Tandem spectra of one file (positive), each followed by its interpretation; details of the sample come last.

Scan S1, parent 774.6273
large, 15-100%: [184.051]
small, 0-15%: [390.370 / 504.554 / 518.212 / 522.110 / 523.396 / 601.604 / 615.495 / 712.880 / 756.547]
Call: Best ion formula, uncertain: C44H87NO7P+. What was isolated is the M+2 isotope of that ion. Retention time: 3963 s.

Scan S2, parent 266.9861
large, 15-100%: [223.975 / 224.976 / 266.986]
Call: Likely inorganic or metal-containing ion. Estimated probability 0.80. Retention time: 3985 s.

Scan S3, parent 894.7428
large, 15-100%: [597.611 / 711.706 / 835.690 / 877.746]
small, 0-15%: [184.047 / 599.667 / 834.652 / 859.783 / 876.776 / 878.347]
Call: Best ion formula, uncertain: C57H98NO6+. What was isolated is the M+2 isotope of that ion. Retention time: 4113 s.

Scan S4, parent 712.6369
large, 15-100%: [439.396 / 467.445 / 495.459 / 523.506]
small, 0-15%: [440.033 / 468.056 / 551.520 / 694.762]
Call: Candidate ion formulas, none certain: C43H87NO4P+ (86% of fragment height). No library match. Retention time: 4041 s.

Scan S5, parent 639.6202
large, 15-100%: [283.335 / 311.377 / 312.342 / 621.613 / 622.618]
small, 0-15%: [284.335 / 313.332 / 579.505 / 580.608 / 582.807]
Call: Candidate ion formulas, none certain: C41H84O2P+ (36% of fragment height). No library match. Retention time: 4090 s.

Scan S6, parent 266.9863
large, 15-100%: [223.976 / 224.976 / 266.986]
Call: Likely inorganic or metal-containing ion. Estimated probability 0.80. Retention time: 4141 s.

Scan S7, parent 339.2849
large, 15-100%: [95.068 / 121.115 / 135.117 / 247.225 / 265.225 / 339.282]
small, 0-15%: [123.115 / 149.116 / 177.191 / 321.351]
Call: Low-mass fragments fit 135.117 C10H15+. No confident formula. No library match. Retention time: 3931 s.

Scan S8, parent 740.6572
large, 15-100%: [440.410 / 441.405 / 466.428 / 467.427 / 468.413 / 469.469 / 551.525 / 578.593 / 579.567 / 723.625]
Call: Best ion formula, uncertain: C48H86NO4+. Retention time: 4054 s.

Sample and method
Sample origin: Homo sapiens
MS platform: LTQ Orbitrap Velos
Preparation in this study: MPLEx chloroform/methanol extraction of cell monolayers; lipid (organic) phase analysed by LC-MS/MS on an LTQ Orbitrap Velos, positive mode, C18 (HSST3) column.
Treatment: pandemic H1N1 influenza virus (Cal04)
Extract: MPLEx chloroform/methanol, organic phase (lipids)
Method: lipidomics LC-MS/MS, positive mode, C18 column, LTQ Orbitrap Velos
Time: 7 h
Strain: Calu-3
Material: cultured lung cells, lipid extract
Project: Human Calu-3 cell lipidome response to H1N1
Keywords: omics, lipidomics, H7N9
Repository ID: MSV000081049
